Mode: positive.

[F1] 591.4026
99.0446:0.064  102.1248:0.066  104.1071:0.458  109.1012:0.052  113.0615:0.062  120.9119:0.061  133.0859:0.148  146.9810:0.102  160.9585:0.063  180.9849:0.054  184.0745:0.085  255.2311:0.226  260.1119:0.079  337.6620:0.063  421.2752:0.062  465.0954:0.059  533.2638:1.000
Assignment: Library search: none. No confident formula. Fragments with one fitting formula: 109.1012 C8H13+, 104.1071 C5H14NO+, 99.0446 C5H7O2+. RT 1068 s.

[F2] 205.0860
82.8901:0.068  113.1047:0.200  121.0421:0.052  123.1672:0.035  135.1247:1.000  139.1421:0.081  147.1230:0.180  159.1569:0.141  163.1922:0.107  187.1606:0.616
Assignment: The ion is C12H13O3+. A better scan would help confirm this. Much of the strong signal is not assigned to this ion. RT 1084 s.

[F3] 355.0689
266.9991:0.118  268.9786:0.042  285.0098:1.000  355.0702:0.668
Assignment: Likely siloxane background ion. Estimated probability 0.95. RT 1093 s.

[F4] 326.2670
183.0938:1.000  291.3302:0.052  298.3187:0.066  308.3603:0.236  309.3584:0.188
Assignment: Tentative composition C19H36NO3+. A better scan would help confirm this. Much of the strong signal is not assigned to this ion. RT 1096 s.

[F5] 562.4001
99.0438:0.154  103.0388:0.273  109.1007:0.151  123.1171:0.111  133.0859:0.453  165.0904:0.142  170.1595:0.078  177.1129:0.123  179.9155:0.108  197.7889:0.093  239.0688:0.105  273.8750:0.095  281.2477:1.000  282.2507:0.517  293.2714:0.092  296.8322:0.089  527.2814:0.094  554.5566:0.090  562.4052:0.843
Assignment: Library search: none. No confident formula. Fragments with one fitting formula: 123.1171 C9H15+, 109.1007 C8H13+, 103.0388 C4H7O3+. RT 1097 s.

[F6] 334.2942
95.0495:0.130[C6H7O+]  95.0854:0.255[C7H11+]  97.0650:0.208[C6H9O+]  97.1013:0.152[C7H13+]  99.0443:0.248[C5H7O2+]  109.1015:0.239[C8H13+]  111.1172:0.198[C8H15+]  113.0598:0.862[C6H9O2+]  121.1003:0.107[C9H13+]  123.1170:0.215[C9H15+]  131.0702:1.000[C6H11O3+]  135.1167:0.099[C10H15+]  136.0765:0.104  137.1334:0.150[C10H17+]  139.0224:0.079  146.9221:0.079  147.8436:0.082  149.1316:0.114[C11H17+]  164.9913:0.090  165.1638:0.104[C12H21+]  170.8253:0.075  184.1793:0.080  191.1815:0.084  206.2161:0.093  273.7932:0.091  316.1882:0.149  316.2574:0.168  317.2821:0.346
Assignment: Tentative composition C18H40NO4+. A better scan would help confirm this. Estimated probability 0.54. RT 1100 s.

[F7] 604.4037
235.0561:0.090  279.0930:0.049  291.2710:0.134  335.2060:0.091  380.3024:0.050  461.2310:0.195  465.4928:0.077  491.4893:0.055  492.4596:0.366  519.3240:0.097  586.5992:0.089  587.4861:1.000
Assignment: Tentative composition C31H58NO10+. A better scan would help confirm this. Much of the strong signal is not assigned to this ion. RT 1105 s.

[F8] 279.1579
95.0858:0.053[C7H11+]  109.1013:0.054[C8H13+]  123.1167:0.041[C9H15+]  138.0916:0.032  149.0235:1.000[C8H5O3+]  261.2218:0.071
Assignment: Ion C16H23O4+, likely [M+H]+ of C16H22O4; structure open. Estimated probability 0.95. RT 1107 s.
Possible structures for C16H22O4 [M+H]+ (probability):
Dibutyl phthalate, CCCCOC(=O)c1ccccc1C(=O)OCCCC 30%
Diisobutyl phthalate, CC(C)COC(=O)c1ccccc1C(=O)OCC(C)C 7%
MEHP, CCCCC(CC)COC(=O)c1ccccc1C(=O)O 5%
other 58%

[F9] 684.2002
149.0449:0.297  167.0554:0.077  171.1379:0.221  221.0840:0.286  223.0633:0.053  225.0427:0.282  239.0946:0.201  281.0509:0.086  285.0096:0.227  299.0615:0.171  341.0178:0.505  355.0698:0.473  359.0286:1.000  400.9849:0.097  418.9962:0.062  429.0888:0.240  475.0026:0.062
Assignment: Likely siloxane background ion. Estimated probability 0.95. RT 1117 s.

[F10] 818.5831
133.0860:0.122[C6H13O3+]  255.2319:1.000[C16H31O2+]
Assignment: Tentatively CCCCCCCCCCCCCC(=O)OCCOCCOCCOCCOCCOCCOCCOCCOCCOCCOCCOCCOCCO or a related isomer (C40H80O15, [M+NH4]+). Estimated probability 0.52. RT 1122 s.
Possible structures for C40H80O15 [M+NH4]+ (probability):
CCCCCCCCCCCCCC(=O)OCCOCCOCCOCCOCCOCCOCCOCCOCCOCCOCCOCCOCCO 48%
other 52%

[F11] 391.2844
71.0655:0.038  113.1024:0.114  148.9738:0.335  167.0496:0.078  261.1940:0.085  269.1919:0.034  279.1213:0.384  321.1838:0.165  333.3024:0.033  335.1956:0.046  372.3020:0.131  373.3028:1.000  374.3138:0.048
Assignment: Tentative composition C24H39O4+. A better scan would help confirm this. Much of the strong signal is not assigned to this ion. RT 1127 s.

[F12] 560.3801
103.0391:1.000[C4H7O3+]  121.0649:0.205[C8H9O+]  133.0860:0.062[C6H13O3+]  147.0651:0.049[C6H11O4+]  147.0805:0.061[C10H11O+]  165.0911:0.132[C10H13O2+]  247.2057:0.173[C17H27O+]  261.2212:0.033  291.2320:0.126[C19H31O2+]
Assignment: Tentatively CCCCCCCCCc1ccc(OCCOCCOCCOCCOCCOCCOCC(=O)O)cc1 or a related isomer (C29H50O9, [M+NH4]+). Estimated probability 0.50. RT 1127 s.
Possible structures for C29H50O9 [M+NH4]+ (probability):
CCCCCCCCCc1ccc(OCCOCCOCCOCCOCCOCCOCC(=O)O)cc1 13%
CCC(C)CCC(CC)c1ccc(OCCOCCOCCOCCOCCOCCOCC(=O)O)cc1 6%
other 81%

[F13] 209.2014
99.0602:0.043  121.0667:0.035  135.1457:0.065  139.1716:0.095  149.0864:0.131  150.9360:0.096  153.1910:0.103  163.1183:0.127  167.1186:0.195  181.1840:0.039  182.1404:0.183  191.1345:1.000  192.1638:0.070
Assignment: The ion is C13H25N2+. A better scan would help confirm this. Much of the strong signal is not assigned to this ion. RT 1146 s.

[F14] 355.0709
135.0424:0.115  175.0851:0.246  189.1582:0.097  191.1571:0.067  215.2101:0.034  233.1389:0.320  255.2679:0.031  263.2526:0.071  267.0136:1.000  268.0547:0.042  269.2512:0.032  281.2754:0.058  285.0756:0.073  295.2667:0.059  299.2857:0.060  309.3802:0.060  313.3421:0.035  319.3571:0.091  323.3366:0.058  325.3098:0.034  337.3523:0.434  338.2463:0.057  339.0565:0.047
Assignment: Likely siloxane background ion. A better scan would help confirm this. Estimated probability 0.93. RT 1164 s.

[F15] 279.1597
93.0699:0.033  95.0856:0.097[C7H11+]  107.0852:0.059[C8H11+]  109.1012:0.094[C8H13+]  111.0811:0.039  111.1173:0.032  121.1012:0.074[C9H13+]  123.1170:0.087[C9H15+]  135.1167:0.051[C10H15+]  137.0961:0.042[C9H13O+]  137.1325:0.042[C10H17+]  139.0761:0.030  139.1120:0.035  149.0233:1.000[C8H5O3+]  149.1331:0.054[C11H17+]  151.1110:0.033  151.1482:0.031  163.1481:0.036  177.1629:0.031  181.1220:0.040  195.1386:0.032  209.1537:0.030  261.1833:0.033  261.2213:0.110  261.2562:0.032  262.2251:0.049
Assignment: Ion C16H23O4+, likely [M+H]+ of C16H22O4; structure open. Estimated probability 0.95. RT 1174 s.
Possible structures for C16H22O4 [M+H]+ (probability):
Dibutyl phthalate, CCCCOC(=O)c1ccccc1C(=O)OCCCC 30%
Diisobutyl phthalate, CC(C)COC(=O)c1ccccc1C(=O)OCC(C)C 10%
MEHP, CCCCC(CC)COC(=O)c1ccccc1C(=O)O 4%
other 56%

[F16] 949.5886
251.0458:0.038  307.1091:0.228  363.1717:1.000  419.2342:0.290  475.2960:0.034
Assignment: Tentative composition C56H87O8P2+. Estimated probability 0.76. RT 1175 s.
Possible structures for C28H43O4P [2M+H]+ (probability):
bis(2,4-ditert-butylphenyl) hydrogen phosphate, CC(C)(C)c1ccc(OP(=O)(O)Oc2ccc(C(C)(C)C)cc2C(C)(C)C)c(C(C)(C)C)c1 30%
bis(2,6-ditert-butylphenyl) hydrogen phosphate, CC(C)(C)c1cccc(C(C)(C)C)c1OP(=O)(O)Oc1c(C(C)(C)C)cccc1C(C)(C)C 6%
bis(2,3-ditert-butylphenyl) hydrogen phosphate, CC(C)(C)c1cccc(OP(=O)(O)Oc2cccc(C(C)(C)C)c2C(C)(C)C)c1C(C)(C)C 3%
other 61%

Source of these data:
Species: Homo sapiens
Instrument: LTQ Orbitrap Velos
Treatment: mock infection (control)
Time: 12 h
Material: primary lung fibroblasts
Method: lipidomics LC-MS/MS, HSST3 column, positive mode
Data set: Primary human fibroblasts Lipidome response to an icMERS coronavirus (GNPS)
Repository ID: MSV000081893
